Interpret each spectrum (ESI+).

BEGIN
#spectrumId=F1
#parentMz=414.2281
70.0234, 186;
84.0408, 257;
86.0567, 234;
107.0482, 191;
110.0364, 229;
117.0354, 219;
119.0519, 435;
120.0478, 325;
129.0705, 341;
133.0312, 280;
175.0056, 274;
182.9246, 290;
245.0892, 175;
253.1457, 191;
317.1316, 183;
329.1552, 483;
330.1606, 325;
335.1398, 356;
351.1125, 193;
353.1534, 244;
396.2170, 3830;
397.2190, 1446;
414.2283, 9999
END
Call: Mass differences fit H2O to 396.2170. No confident formula. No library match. It comes off at 284 s.

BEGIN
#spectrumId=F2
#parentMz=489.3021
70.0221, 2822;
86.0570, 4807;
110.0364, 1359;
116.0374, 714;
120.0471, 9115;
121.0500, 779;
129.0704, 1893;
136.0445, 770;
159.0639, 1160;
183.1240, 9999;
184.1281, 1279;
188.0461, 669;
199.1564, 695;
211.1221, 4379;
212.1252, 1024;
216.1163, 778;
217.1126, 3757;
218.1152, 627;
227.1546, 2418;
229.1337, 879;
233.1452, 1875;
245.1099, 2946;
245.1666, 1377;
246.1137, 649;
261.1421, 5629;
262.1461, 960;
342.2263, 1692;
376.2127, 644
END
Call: No confident formula. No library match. It comes off at 197 s.

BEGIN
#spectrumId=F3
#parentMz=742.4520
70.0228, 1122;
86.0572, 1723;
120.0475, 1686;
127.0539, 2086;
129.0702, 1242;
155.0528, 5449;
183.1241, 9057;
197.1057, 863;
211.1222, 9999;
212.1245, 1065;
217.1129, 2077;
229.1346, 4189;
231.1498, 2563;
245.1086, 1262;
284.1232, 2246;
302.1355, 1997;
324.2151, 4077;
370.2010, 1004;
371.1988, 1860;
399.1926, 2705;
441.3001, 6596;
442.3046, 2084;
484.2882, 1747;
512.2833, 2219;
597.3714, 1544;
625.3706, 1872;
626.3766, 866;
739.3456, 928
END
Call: Small ions: 127.0539 C10H7+. No confident formula. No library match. It comes off at 214 s.

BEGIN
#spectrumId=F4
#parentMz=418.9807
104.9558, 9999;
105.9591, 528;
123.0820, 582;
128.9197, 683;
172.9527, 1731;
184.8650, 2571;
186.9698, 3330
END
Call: Reads as inorganic or metal-containing ion. It comes off at 375 s.

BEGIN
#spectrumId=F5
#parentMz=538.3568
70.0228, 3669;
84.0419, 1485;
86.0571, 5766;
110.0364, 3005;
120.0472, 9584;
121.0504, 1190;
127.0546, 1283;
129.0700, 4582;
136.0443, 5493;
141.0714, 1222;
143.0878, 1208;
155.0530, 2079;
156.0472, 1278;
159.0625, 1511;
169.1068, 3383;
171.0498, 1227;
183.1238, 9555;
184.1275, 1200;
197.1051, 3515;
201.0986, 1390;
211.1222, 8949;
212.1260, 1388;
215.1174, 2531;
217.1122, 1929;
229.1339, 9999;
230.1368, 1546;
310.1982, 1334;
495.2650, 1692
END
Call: Small ions: 127.0546 C10H7+. No confident formula. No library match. It comes off at 191 s.

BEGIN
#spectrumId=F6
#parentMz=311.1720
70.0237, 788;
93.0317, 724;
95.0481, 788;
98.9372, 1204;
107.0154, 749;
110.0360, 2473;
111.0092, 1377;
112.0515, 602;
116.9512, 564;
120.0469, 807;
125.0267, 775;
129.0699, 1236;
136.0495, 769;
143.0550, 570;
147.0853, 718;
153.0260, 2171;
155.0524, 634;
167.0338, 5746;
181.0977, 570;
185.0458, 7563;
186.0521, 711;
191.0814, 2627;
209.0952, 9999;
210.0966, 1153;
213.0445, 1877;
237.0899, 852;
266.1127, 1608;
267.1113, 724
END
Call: Mass differences fit C2H7N to 266.1127. Candidate ion formulas, none certain: C14H23N4O4+ (48% of fragment height). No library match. It comes off at 258 s.

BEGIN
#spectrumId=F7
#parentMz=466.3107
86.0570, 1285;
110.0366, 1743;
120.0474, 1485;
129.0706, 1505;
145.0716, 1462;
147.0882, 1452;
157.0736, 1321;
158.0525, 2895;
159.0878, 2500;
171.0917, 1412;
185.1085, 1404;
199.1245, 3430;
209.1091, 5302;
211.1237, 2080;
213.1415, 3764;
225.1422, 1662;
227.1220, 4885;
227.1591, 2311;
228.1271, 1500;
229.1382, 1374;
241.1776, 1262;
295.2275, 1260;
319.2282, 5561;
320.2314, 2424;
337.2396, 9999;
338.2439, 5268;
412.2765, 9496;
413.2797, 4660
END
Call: Mass differences fit 3 H2O to 412.2765. Small ions: 171.0917 C11H11N2+. No confident formula. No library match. It comes off at 229 s.

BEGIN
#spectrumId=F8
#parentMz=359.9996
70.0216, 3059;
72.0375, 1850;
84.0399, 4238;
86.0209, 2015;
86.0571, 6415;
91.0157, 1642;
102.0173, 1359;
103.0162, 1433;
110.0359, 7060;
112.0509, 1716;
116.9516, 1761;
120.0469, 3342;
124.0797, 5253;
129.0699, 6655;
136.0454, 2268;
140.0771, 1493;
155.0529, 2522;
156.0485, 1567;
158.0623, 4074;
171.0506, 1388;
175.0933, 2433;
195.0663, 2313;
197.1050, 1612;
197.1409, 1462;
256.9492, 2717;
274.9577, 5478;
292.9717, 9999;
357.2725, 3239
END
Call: Reads as inorganic or metal-containing ion. This scan alone may not settle the call. It comes off at 247 s.

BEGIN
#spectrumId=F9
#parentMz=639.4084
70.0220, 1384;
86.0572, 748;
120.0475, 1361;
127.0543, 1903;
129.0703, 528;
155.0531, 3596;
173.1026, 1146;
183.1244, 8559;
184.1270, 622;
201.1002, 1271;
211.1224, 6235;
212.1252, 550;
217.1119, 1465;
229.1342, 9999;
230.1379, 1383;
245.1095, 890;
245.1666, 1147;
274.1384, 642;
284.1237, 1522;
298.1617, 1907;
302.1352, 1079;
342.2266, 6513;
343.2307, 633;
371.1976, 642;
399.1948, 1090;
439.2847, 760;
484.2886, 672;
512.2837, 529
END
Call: Small ions: 173.1026 C6H13N4O2+, 127.0543 C10H7+. No confident formula. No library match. It comes off at 202 s.

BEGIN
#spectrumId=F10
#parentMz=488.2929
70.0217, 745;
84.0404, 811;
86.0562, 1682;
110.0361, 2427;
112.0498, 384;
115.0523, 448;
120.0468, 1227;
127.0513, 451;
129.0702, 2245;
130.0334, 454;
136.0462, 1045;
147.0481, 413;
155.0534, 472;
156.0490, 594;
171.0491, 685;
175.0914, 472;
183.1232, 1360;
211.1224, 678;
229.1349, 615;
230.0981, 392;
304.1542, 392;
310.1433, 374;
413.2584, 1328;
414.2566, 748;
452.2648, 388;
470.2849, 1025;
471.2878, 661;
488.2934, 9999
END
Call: Mass differences fit C2H5NO2 to 413.2584. Small ions: 112.0498 C4H6N3O+. No confident formula. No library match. It comes off at 229 s.

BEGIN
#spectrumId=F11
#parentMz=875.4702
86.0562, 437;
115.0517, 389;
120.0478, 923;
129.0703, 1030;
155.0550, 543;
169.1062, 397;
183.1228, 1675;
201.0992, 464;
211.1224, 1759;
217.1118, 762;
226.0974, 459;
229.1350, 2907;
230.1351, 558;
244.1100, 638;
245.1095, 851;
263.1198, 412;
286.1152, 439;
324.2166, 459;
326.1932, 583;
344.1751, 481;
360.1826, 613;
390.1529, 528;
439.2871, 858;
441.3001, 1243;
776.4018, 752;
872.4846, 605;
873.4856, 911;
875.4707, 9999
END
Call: No confident formula. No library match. It comes off at 221 s.

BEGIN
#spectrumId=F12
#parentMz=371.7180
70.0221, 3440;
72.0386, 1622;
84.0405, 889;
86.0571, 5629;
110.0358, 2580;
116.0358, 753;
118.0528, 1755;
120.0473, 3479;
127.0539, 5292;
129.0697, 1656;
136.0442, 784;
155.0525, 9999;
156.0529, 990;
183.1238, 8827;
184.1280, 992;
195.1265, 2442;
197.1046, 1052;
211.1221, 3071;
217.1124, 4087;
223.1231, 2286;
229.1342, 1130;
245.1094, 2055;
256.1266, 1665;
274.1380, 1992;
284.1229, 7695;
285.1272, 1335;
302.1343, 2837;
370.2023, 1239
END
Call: Small ions: 127.0539 C10H7+. No confident formula. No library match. It comes off at 211 s.

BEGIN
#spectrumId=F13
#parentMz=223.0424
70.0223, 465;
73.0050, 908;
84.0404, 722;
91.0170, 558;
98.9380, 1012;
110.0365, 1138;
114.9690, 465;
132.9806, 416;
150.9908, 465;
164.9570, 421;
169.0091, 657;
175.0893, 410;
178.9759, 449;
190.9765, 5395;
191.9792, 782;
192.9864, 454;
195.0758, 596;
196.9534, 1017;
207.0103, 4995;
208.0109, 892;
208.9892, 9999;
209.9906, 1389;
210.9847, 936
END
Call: Reads as inorganic or metal-containing ion. This scan alone may not settle the call. It comes off at 242 s.

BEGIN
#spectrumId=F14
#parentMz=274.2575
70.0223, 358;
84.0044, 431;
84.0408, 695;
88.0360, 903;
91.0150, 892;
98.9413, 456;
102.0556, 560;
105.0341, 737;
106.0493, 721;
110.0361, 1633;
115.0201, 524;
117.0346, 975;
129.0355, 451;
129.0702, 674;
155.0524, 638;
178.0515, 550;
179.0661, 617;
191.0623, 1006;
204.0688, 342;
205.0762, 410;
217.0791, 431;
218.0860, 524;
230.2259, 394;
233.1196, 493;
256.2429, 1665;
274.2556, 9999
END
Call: No confident formula. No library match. It comes off at 255 s.

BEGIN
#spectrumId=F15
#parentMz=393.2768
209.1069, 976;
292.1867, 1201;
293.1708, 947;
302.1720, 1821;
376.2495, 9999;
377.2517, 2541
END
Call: Mass differences fit NH3 to 376.2495. Candidate ion formulas, none certain: C22H37N2O4+ (32% of fragment height). If right, neutral C22H36N2O4, [M+H]+. Assuming C22H37N2O4+: main product ions: 376.2495 C22H34NO4+, 209.1069 C14H13N2+. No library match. It comes off at 265 s.

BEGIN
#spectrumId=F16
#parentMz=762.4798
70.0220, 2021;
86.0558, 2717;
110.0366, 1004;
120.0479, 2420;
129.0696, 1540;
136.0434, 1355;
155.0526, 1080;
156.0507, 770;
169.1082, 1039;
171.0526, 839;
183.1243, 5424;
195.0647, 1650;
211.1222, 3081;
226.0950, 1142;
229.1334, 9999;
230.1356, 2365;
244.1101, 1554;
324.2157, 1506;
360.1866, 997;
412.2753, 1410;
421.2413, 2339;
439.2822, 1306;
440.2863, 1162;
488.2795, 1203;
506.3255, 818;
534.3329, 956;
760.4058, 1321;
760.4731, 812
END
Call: Small ions: 169.1082 C7H13N4O+. No confident formula. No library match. It comes off at 228 s.

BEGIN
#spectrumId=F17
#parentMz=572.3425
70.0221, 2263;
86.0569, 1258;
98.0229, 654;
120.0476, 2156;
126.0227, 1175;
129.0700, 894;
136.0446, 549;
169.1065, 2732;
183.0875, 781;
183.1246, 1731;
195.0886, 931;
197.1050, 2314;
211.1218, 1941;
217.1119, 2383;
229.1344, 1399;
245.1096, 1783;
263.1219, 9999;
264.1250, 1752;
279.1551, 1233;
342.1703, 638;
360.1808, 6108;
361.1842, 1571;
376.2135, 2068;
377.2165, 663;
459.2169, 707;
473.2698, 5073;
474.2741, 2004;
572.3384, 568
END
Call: Small ions: 98.0229 C4H4NO2+. No confident formula. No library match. It comes off at 195 s.

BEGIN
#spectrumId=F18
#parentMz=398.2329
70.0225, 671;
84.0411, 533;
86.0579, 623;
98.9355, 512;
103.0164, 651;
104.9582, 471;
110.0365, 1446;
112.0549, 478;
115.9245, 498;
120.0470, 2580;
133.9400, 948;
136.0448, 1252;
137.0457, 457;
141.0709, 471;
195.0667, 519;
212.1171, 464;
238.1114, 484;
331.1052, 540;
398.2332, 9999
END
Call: Best ion formula, uncertain: C24H32NO4+. This scan alone may not settle the call. It comes off at 268 s.

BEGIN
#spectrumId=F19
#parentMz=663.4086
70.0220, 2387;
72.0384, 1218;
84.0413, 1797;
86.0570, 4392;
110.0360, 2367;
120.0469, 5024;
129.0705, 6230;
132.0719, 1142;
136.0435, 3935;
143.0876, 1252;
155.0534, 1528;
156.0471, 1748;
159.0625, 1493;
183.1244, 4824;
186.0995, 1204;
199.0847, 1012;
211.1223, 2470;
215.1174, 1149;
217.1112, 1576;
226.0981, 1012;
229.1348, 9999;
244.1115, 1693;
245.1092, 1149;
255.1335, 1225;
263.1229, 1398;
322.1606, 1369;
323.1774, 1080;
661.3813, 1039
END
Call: No confident formula. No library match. It comes off at 223 s.

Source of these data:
Sample origin: Paenibacillus
Acquired on: impact HD
Medium: Nutrient Broth
Time: 96 h
Treatment: coffee extract
Material: bacterial culture extract
Study: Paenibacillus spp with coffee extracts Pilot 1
